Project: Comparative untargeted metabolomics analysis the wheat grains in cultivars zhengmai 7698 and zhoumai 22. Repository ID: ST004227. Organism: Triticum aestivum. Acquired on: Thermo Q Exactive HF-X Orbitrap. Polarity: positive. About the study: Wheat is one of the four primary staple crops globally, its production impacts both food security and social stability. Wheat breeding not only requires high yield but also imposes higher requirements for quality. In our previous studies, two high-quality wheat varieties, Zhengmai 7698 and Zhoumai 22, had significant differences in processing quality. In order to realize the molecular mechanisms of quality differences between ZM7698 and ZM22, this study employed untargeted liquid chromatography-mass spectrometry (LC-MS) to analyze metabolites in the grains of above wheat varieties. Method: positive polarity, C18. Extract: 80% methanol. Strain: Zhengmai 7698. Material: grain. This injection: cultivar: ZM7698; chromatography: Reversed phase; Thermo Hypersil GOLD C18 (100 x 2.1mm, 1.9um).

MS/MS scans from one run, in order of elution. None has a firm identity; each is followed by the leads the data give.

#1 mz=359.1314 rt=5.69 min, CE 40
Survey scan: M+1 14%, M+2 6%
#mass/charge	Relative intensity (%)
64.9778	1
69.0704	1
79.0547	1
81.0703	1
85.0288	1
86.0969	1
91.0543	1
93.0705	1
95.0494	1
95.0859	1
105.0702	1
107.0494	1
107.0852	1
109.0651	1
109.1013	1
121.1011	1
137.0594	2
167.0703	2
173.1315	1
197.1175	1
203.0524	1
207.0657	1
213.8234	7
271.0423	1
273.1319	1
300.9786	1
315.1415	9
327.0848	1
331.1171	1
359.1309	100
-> Neutral losses: CO2 to 315.1415. Ion C14H24NaO9+, likely [M+Na]+ of C14H24O9; structure open. A better scan would help confirm this. Confidence 0.91.

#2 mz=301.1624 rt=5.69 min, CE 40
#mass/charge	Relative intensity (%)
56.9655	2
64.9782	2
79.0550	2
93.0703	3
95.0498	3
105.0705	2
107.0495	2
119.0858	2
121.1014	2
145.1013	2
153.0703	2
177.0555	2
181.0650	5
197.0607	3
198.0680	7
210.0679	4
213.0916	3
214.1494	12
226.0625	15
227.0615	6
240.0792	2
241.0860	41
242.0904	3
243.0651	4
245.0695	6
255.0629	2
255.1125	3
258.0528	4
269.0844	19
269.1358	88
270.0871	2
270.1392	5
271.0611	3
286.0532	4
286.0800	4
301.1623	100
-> Neutral losses: CH4O to 269.1358. Best ion formula, uncertain: C13H26NaO6+. This ion alone may not settle the call. Confidence 0.85. The spectrum may be mixed.

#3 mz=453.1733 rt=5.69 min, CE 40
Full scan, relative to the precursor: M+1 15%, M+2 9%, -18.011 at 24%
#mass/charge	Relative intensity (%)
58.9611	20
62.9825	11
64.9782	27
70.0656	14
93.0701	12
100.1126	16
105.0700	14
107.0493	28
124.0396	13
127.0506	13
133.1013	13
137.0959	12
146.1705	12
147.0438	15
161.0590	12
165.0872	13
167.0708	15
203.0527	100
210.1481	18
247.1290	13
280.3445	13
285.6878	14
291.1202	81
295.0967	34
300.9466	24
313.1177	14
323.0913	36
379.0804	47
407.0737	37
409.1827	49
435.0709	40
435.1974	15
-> Neutral losses: C6H10O5 to 291.1202. Small ions: 127.0506 C5H7N2O2+, 107.0493 C7H7O+, 105.0700 C8H9+, 100.1126 C6H14N+, 70.0656 C4H8N+. No confident formula. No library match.

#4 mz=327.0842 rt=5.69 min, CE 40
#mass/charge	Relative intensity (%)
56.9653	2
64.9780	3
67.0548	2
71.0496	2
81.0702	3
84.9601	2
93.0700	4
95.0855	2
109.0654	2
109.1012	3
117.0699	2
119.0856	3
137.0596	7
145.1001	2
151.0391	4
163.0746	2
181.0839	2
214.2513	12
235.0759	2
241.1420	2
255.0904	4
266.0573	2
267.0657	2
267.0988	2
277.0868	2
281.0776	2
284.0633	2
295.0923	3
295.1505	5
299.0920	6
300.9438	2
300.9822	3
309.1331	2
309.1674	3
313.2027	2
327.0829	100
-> Small ions: 119.0856 C9H11+, 109.1012 C8H13+, 93.0700 C7H9+, 81.0702 C6H9+, 67.0548 C5H7+. No confident formula. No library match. The spectrum may be mixed.

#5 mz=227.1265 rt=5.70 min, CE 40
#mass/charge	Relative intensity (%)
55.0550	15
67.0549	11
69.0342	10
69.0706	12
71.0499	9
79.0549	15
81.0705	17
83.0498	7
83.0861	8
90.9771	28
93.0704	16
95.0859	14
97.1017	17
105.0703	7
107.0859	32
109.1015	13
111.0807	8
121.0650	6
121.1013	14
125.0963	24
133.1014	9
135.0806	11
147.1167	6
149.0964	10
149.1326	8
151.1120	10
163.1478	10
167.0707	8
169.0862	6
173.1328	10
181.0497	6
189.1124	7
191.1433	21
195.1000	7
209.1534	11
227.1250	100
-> Small ions: 125.0963 C8H13O+, 107.0859 C8H11+, 97.1017 C7H13+, 93.0704 C7H9+, 81.0705 C6H9+. No confident formula. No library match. The spectrum may be mixed.

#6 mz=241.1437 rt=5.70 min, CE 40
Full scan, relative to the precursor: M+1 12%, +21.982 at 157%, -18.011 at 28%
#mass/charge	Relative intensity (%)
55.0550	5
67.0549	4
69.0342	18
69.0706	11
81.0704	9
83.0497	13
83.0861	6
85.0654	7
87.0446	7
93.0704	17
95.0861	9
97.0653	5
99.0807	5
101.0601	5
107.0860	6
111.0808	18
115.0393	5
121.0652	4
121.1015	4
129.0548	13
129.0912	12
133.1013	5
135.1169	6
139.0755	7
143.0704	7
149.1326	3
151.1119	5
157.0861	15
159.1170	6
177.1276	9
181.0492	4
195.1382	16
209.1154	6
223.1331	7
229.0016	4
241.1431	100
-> Neutral losses: H2O to 223.1331, CH2O2 to 195.1382, CH2O2 + H2O to 177.1276, C6H10O4 to 95.0861. Ion C13H21O4+, likely [M+H]+ of C13H20O4; structure open. Confidence 0.89.

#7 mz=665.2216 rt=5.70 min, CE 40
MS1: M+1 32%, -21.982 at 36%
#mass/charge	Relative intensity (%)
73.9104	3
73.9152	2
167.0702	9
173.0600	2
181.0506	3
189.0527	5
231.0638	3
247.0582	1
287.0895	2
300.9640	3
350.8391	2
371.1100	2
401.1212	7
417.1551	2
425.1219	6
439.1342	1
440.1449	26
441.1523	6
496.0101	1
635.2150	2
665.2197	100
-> Fragments: 441.1523 C22H26NaO8+, 425.1219 C21H22NaO8+, 401.1212 C19H22NaO8+, 189.0527 C9H10NaO3+, 181.0506 C9H9O4+, 167.0702 C9H11O3+. Ion C33H38NaO13+, likely [M+Na]+ of C33H38O13; structure open. Confidence 0.83.

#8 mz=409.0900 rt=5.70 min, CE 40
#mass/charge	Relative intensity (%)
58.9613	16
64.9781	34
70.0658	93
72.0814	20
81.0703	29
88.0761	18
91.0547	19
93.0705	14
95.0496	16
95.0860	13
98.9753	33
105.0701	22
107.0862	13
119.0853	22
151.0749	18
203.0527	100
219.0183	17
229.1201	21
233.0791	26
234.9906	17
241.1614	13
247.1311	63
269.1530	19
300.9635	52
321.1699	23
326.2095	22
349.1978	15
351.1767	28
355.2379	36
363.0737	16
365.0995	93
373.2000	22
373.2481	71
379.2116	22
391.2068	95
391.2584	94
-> Small ions: 119.0853 C9H11+, 105.0701 C8H9+, 81.0703 C6H9+, 72.0814 C4H10N+, 70.0658 C4H8N+. Often a marker: 70.0658 (proline immonium); isomers are possible. No confident formula. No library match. The spectrum may be mixed.

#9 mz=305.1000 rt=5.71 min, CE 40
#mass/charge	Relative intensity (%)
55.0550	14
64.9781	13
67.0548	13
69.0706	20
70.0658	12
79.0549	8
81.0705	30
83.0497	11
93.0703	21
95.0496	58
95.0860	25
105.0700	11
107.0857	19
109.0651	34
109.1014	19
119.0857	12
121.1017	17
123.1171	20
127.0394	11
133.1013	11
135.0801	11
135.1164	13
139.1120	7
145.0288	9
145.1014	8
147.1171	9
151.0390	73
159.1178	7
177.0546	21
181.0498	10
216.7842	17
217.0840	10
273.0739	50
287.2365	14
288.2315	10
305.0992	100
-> Neutral losses: CH4O to 273.0739. Small ions: 109.0651 C7H9O+, 95.0860 C7H11+, 95.0496 C6H7O+, 93.0703 C7H9+, 81.0705 C6H9+. No confident formula. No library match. The spectrum may be mixed.

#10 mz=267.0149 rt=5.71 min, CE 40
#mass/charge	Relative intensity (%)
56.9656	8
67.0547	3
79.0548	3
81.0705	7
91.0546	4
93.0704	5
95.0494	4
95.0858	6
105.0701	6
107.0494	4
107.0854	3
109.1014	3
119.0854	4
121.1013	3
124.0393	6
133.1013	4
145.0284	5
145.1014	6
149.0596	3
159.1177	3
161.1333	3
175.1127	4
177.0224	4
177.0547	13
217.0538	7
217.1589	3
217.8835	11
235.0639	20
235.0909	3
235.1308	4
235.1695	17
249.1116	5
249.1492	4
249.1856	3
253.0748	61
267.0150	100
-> Small ions: 107.0494 C7H7O+, 95.0494 C6H7O+, 91.0546 C7H7+. No confident formula. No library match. The spectrum may be mixed.

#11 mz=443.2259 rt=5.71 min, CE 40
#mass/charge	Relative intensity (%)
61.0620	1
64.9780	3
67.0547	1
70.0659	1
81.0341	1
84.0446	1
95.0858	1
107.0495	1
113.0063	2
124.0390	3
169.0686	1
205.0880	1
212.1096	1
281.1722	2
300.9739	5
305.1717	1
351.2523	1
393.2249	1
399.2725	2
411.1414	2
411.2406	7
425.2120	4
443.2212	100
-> Small ions: 107.0495 C7H7O+, 95.0858 C7H11+, 84.0446 C4H6NO+, 70.0659 C4H8N+, 67.0547 C5H7+. Often a marker: 84.0446 (glutamate or glutamine fragment), 70.0659 (proline immonium); isomers are possible. No confident formula. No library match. The spectrum may be mixed.

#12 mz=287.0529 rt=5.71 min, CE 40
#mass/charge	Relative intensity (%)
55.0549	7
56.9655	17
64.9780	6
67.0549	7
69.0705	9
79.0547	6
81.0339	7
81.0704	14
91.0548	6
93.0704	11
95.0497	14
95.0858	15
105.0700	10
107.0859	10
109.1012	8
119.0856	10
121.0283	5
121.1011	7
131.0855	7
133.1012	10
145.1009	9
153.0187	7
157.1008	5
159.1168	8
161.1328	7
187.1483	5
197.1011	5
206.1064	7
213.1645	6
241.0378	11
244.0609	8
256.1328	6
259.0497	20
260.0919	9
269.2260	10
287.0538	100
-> Ion formula C13H12NaO6+; adduct and structure open. This ion alone may not settle the call. The spectrum may be mixed.

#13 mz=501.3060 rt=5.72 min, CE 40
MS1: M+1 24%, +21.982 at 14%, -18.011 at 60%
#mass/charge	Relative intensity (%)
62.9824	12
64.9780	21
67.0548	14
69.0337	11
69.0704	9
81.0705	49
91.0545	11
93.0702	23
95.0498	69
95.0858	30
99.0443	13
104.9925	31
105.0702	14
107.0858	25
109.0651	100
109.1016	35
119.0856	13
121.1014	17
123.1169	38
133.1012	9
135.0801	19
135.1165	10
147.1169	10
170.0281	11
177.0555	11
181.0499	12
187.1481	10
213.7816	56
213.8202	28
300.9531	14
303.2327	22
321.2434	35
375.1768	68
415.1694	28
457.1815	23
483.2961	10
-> Neutral losses: C6H12O6 to 321.2434. Main product ions: 109.0651 C7H9O+, 95.0498 C6H7O+, 81.0705 C6H9+. Ion C26H45O9+, likely [M+H]+ of C26H44O9; structure open. Confidence 0.83.

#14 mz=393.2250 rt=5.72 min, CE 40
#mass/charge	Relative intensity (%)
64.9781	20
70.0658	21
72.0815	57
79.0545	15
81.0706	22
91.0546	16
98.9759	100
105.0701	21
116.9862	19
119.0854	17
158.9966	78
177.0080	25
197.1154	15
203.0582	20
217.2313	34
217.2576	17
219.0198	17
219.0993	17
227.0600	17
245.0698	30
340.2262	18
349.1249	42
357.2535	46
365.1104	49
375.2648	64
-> Small ions: 119.0854 C9H11+, 105.0701 C8H9+, 81.0706 C6H9+, 72.0815 C4H10N+, 70.0658 C4H8N+. Often a marker: 70.0658 (proline immonium); isomers are possible. No confident formula. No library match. The spectrum may be mixed.

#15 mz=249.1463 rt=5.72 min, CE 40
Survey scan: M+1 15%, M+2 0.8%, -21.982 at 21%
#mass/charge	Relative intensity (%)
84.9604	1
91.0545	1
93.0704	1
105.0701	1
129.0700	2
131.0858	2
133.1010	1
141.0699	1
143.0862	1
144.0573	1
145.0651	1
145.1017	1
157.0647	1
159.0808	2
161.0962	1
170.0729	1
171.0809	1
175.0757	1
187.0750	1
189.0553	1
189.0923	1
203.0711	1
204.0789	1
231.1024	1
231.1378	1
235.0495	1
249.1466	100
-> Ion formula C13H22NaO3+; adduct and structure open. This ion alone may not settle the call.
